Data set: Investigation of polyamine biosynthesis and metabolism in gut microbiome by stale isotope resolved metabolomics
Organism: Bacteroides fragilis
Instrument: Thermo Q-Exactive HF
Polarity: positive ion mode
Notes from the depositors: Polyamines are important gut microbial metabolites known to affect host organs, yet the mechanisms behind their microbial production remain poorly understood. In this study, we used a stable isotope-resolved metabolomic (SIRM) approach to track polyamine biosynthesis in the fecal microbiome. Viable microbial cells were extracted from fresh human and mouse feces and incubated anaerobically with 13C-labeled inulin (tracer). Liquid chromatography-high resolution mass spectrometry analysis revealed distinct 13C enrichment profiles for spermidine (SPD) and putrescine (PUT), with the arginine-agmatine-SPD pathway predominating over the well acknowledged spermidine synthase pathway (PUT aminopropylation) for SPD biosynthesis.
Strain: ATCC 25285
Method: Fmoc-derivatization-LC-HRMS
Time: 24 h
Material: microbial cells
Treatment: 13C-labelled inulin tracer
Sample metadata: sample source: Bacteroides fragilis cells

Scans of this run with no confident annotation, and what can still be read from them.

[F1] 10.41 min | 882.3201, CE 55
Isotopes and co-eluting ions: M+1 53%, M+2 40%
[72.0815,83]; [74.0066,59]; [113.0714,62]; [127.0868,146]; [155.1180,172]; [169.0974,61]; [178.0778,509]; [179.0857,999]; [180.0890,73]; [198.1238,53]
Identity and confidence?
Small ions: 127.0868 C6H11N2O+, 113.0714 C5H9N2O+, 72.0815 C4H10N+. No formula scored well. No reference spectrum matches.

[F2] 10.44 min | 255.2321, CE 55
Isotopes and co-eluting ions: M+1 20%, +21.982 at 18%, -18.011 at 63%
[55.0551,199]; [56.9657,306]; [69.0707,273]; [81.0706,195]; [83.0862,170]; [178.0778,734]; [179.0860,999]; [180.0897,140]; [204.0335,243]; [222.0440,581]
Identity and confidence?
The ion is C16H31O2+. Much of the strong signal is not assigned to this ion.

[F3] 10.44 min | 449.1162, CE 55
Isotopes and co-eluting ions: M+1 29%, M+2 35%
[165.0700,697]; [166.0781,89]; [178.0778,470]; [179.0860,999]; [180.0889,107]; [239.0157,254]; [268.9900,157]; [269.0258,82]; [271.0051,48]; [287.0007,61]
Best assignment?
No formula scored well. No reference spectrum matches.

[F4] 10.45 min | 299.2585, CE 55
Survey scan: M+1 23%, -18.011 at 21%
[57.0344,288] [C3H5O+]; [57.0707,999] [C4H9+]; [62.0609,245]; [67.0550,373] [C5H7+]; [71.0863,379] [C5H11+]; [81.0705,428] [C6H9+]; [85.1019,225] [C6H13+]; [95.0861,556] [C7H11+]; [178.0779,295]; [179.0856,308]
What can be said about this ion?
Probably MG 15:0, C18H36O4, as [M+H-H2O]+. Estimated probability 0.77.

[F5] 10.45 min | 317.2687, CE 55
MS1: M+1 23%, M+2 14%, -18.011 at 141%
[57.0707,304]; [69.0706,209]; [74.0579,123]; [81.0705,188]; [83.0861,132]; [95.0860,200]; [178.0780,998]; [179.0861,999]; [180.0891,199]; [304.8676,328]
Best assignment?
C18H37O4+; most likely C18H36O4 as [M+H]+. No structure assigned. Much of the strong signal is not assigned to this ion.

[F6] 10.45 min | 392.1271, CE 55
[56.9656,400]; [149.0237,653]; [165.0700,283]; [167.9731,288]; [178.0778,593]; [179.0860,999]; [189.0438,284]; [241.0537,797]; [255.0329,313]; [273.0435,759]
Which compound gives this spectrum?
Best ion formula, uncertain: C21H23KNO4+. Much of the strong signal is not assigned to this ion. The spectrum may be mixed.

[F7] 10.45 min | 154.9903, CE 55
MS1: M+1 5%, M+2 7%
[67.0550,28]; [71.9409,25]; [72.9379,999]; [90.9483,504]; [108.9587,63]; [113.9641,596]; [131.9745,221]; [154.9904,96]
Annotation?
Reads as inorganic or metal-containing ion. Estimated probability 0.80.

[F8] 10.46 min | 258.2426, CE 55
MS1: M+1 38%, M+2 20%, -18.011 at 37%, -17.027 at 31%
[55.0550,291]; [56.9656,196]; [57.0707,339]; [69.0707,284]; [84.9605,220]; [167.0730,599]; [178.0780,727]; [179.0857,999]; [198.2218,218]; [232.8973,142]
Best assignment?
Mass differences fit C2H4O2 to 198.2218. Small ions: 69.0707 C5H9+. No formula scored well. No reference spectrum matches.

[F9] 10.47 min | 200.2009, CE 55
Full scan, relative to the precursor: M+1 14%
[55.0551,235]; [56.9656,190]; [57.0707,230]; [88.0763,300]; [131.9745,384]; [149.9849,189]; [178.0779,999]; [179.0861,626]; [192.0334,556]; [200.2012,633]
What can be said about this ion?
C12H26NO+; most likely C12H25NO as [M+H]+. No structure assigned. Much of the strong signal is not assigned to this ion.

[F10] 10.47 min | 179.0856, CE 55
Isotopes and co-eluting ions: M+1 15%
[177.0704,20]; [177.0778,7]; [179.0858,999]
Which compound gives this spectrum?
The ion is C14H11+. May be an in-source fragment.

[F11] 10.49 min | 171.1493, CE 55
[55.0551,319] [C4H7+]; [72.0451,999] [C3H6NO+]; [83.0862,346] [C6H11+]; [84.9603,277]; [89.0716,470] [C3H9N2O+]; [92.0500,276] [C6H6N+]; [93.0578,579] [C6H7N+•]; [121.9581,200]; [148.9691,169]; [148.9774,155]
Which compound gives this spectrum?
C9H19N2O+; most likely C9H18N2O as [M+H]+. No structure assigned. Estimated probability 0.82.
Candidates for C9H18N2O [M+H]+, with the chance of each: 3-Cyclohexyl-1,1-dimethylurea, CN(C)C(=O)NC1CCCCC1: 0.14; other: 0.86

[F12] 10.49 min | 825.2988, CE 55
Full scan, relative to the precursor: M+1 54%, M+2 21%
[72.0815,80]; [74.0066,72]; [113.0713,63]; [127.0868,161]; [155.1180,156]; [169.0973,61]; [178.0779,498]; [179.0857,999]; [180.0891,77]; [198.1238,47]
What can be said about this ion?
Small ions: 127.0868 C6H11N2O+, 113.0713 C5H9N2O+, 72.0815 C4H10N+. No formula scored well. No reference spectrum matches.

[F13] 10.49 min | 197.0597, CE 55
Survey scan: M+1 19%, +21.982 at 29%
[56.9656,185]; [91.0579,216]; [141.0701,210] [C11H9+]; [142.0652,124]; [152.0623,561] [C12H8+•]; [153.0702,999] [C12H9+]; [169.0649,147] [C12H9O+]; [178.0781,199]; [179.0861,216]; [197.0599,629] [precursor]
Identity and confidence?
Tentatively 6H-benzo[c]chromen-6-one, O=c1oc2ccccc2c2ccccc12 (C13H8O2, [M+H]+). Estimated probability 0.52.
Candidates for C13H8O2 [M+H]+, with the chance of each: 6H-benzo[c]chromen-6-one, O=c1oc2ccccc2c2ccccc12: 0.52; other: 0.48

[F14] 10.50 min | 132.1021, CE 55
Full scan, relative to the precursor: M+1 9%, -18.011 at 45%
[69.0706,100] [C5H9+]; [74.0183,33]; [78.9610,33]; [86.0971,999] [C5H12N+]; [91.0545,42]; [103.0550,29]; [105.0702,35]; [117.0575,196]
Best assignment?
C6H14NO2+; most likely C6H13NO2 as [M+H]+. No structure assigned. Likely class: Carboxylic acids and derivatives. A better scan would help confirm this. Estimated probability 0.93.
Candidates for C6H13NO2 [M+H]+, with the chance of each: Leucine, CC(C)CC(N)C(=O)O: 0.13; Isoleucine, CCC(C)C(N)C(=O)O: 0.04; Norleucine, CCCCC(N)C(=O)O: 0.03; other: 0.80

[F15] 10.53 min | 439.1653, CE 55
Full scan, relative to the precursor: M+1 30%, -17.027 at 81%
[81.0706,49] [C6H9+]; [130.0654,47] [C9H8N+]; [144.0808,141] [C10H10N+]; [154.0653,33]; [156.0811,37]; [171.0920,43] [C11H11N2+]; [178.0779,722] [C14H10+•]; [179.0859,999] [C14H11+]; [180.0891,142]; [304.8712,114]
Identity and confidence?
Tentatively O=C(O)C1Cc2c([nH]c3ccccc23)CN1C(=O)OCC1c2ccccc2-c2ccccc21 or a related isomer (C27H22N2O4, [M+H]+). Estimated probability 0.50.
Candidates for C27H22N2O4 [M+H]+, with the chance of each: O=C(O)C1Cc2c([nH]c3ccccc23)CN1C(=O)OCC1c2ccccc2-c2ccccc21: 0.18; O=C(O)C1c2[nH]c3ccccc3c2CCN1C(=O)OCC1c2ccccc2-c2ccccc21: 0.09; other: 0.73

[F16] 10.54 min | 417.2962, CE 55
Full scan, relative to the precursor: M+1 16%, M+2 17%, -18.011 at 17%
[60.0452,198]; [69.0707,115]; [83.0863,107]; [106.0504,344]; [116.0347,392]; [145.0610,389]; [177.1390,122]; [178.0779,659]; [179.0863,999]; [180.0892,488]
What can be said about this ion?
Small ions: 145.0610 C5H9N2O3+, 116.0347 C4H6NO3+, 106.0504 C3H8NO3+, 83.0863 C6H11+. No formula scored well. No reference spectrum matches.

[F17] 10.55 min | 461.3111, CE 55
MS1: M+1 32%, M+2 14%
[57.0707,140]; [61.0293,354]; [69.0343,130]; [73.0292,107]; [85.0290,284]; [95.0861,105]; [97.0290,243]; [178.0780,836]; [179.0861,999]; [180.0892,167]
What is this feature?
Small ions: 97.0290 C5H5O2+, 95.0861 C7H11+, 85.0290 C4H5O2+, 73.0292 C3H5O2+, 69.0343 C4H5O+. No formula scored well. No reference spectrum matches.

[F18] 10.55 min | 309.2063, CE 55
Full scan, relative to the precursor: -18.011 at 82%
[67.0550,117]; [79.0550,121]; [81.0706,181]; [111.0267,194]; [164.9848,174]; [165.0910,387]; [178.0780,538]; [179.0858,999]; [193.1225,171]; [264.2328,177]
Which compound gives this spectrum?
Small ions: 81.0706 C6H9+, 79.0550 C6H7+, 67.0550 C5H7+. No formula scored well. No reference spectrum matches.

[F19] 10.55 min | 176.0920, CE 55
[56.9657,115]; [69.0707,149] [C5H9+]; [74.0245,288] [C2H4NO2+]; [84.9276,97]; [86.0971,999] [C5H12N+]; [91.0549,102]; [105.0703,87]; [120.0811,92]; [125.9541,116]; [152.9646,125]
What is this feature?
C7H14NO4+; most likely C7H13NO4 as [M+H]+. No structure assigned. This spectrum alone may not be enough to confirm it. Estimated probability 0.70.
Candidates for C7H13NO4 [M+H]+, with the chance of each: 2-(carboxyamino)-4-methylpentanoic acid, CC(C)CC(NC(=O)O)C(=O)O (in silico): 0.11; other: 0.89

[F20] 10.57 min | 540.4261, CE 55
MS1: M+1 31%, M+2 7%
[57.0707,138] [C4H9+]; [67.0550,85] [C5H7+]; [81.0705,434] [C6H9+]; [84.0814,272] [C5H10N+]; [95.0861,150] [C7H11+]; [102.0918,861] [C5H12NO+]; [123.1171,211] [C9H15+]; [283.2633,999]; [284.2670,100]; [340.3215,88]
Identity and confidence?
C31H58NO6+; most likely C31H57NO6 as [M+H]+. No structure assigned. Estimated probability 0.80.
Candidates for C31H57NO6 [M+H]+, with the chance of each: CCCCCCCCCCCCCCCC(=O)OCCN1C(C)(C)CC(OC(=O)CCC(=O)O)CC1(C)C (in silico): 0.18; other: 0.82

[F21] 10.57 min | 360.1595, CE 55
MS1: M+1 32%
[70.0659,144] [C4H8N+]; [88.0221,133]; [121.0651,215] [C8H9O+]; [129.0186,137]; [178.0779,758] [C14H10+•]; [179.0859,999] [C14H11+]; [180.0889,166]; [304.8717,505]; [315.1168,315]; [343.1128,297]
What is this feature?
Best ion formula, uncertain: C23H22NO3+. Estimated probability 0.51.

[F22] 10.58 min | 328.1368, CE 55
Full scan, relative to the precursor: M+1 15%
[95.0497,103] [C6H7O+]; [102.0554,110] [C4H8NO2+]; [152.0622,204] [C12H8+•]; [153.0715,68] [C12H9+]; [178.0779,534] [C14H10+•]; [179.0858,999] [C14H11+]; [180.0890,61]; [233.0364,142]; [234.0401,57]; [251.0469,84]
What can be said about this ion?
C19H22NO2S+; most likely C19H21NO2S as [M+H]+. No structure assigned. Estimated probability 0.83.
Candidates for C19H21NO2S [M+H]+, with the chance of each: 9H-fluoren-9-ylmethyl N-(3-methylsulfanylpropyl)carbamate, CSCCCNC(=O)OCC1c2ccccc2-c2ccccc21 (in silico): 0.18; other: 0.82

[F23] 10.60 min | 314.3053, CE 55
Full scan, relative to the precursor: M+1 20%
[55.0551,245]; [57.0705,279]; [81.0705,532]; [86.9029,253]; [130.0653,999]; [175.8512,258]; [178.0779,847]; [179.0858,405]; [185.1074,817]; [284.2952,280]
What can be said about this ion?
The ion is C19H40NO2+. Much of the strong signal is not assigned to this ion.

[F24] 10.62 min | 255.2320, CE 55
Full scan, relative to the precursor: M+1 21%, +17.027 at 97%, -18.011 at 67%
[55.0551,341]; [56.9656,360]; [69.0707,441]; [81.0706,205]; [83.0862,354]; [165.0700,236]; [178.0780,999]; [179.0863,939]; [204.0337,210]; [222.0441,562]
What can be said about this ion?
The ion is C16H31O2+. Much of the strong signal is not assigned to this ion.

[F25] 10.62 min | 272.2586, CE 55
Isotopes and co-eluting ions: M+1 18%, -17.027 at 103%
[55.0551,496] [C4H7+]; [57.0707,351] [C4H9+]; [60.0452,217] [C2H6NO+]; [69.0707,450] [C5H9+]; [83.0862,275] [C6H11+]; [97.1018,130] [C7H13+]; [133.0349,131]; [178.0782,173]; [185.0712,240]; [212.2375,999] [C14H30N+]
Which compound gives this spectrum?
C16H34NO2+; most likely C16H33NO2 as [M+H]+. No structure assigned. Estimated probability 0.90.

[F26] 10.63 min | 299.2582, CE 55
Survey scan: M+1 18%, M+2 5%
[55.0551,183] [C4H7+]; [57.0344,324] [C3H5O+]; [57.0707,999] [C4H9+]; [67.0550,262] [C5H7+]; [69.0706,212] [C5H9+]; [71.0863,365] [C5H11+]; [81.0705,333] [C6H9+]; [85.1018,211] [C6H13+]; [95.0861,429] [C7H11+]; [109.1015,131] [C8H13+]
Annotation?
A weak lead: MG 15:0, C18H36O4, [M+H-H2O]+. Estimated probability 0.50.

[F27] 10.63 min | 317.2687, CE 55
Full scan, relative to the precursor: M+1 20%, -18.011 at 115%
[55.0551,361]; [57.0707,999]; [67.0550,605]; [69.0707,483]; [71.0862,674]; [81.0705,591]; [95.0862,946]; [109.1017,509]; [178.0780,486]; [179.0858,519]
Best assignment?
Small ions: 109.1017 C8H13+, 95.0862 C7H11+, 81.0705 C6H9+, 71.0862 C5H11+. No formula scored well. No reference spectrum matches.

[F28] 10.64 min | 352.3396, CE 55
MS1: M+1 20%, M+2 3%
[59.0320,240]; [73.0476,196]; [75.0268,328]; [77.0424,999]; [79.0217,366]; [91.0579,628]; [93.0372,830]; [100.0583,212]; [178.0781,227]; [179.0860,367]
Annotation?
No formula scored well. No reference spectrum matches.

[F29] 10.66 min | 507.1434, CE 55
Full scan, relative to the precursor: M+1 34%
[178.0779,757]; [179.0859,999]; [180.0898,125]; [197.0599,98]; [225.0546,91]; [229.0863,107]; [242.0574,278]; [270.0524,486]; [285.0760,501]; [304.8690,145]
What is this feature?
Candidate ion formulas, none certain: C23H27N2O9S+ (score 0.42, explains 92%). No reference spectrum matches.

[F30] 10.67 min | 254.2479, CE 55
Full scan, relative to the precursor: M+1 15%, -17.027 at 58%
[55.0551,750] [C4H7+]; [57.0708,392] [C4H9+]; [69.0707,837] [C5H9+]; [81.0706,269] [C6H9+]; [83.0862,507] [C6H11+]; [95.0862,227] [C7H11+]; [178.0779,922]; [179.0861,999]; [212.2376,652] [C14H30N+]; [222.0440,481]
What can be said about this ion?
C16H32NO+; most likely C16H31NO as [M+H]+. No structure assigned. Estimated probability 0.73.

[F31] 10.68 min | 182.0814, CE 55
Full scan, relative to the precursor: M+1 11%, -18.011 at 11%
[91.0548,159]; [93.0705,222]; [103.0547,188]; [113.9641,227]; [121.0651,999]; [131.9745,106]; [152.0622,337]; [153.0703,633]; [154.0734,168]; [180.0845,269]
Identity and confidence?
The ion is C9H12NO3+.

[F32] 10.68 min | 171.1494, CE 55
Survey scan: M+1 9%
[55.0550,367] [C4H7+]; [69.0706,200] [C5H9+]; [72.0451,999] [C3H6NO+]; [83.0862,263] [C6H11+]; [84.9602,230]; [89.0715,471] [C3H9N2O+]; [92.0501,207] [C6H6N+]; [93.0578,494] [C6H7N+•]; [156.0934,147]; [171.1492,138] [precursor]
What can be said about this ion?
C9H19N2O+; most likely C9H18N2O as [M+H]+. No structure assigned. Estimated probability 0.84.
Candidates for C9H18N2O [M+H]+, with the chance of each: 3-Cyclohexyl-1,1-dimethylurea, CN(C)C(=O)NC1CCCCC1: 0.17; other: 0.83

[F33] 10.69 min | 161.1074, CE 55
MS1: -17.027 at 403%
[70.0659,281] [C4H8N+]; [72.0816,73] [C4H10N+]; [105.0704,75] [C8H9+]; [114.0554,63]; [117.0703,70] [C9H9+]; [132.0813,74] [C9H10N+]; [138.0341,47]; [143.0731,44]; [144.0810,999] [C10H10N+]; [145.0842,44]
What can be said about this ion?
[M+H]+ of C10H12N2, probably Tryptamine, NCCc1c[nH]c2ccccc12. Estimated probability 0.78.
Candidates for C10H12N2 [M+H]+, with the chance of each: Tryptamine, NCCc1c[nH]c2ccccc12: 0.78; other: 0.22

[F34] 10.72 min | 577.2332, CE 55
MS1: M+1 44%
[70.0659,247] [C4H8N+]; [114.0554,33]; [115.0870,22]; [116.0710,32]; [177.0704,20]; [178.0779,542] [C14H10+•]; [179.0858,999] [C14H11+]; [180.0892,68]
Annotation?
Tentatively 2,5-bis(9H-fluoren-9-ylmethoxycarbonylamino)pentanoic acid, O=C(NCCCC(NC(=O)OCC1c2ccccc2-c2ccccc21)C(=O)O)OCC1c2ccccc2-c2ccccc21 (C35H32N2O6, [M+H]+). Estimated probability 0.68.
Candidates for C35H32N2O6 [M+H]+, with the chance of each: 2,5-bis(9H-fluoren-9-ylmethoxycarbonylamino)pentanoic acid, O=C(NCCCC(NC(=O)OCC1c2ccccc2-c2ccccc21)C(=O)O)OCC1c2ccccc2-c2ccccc21: 0.68; NCCCC(C(=O)O)N(C(=O)OCC1c2ccccc2-c2ccccc21)C(=O)OCC1c2ccccc2-c2ccccc21: 0.03; other: 0.29
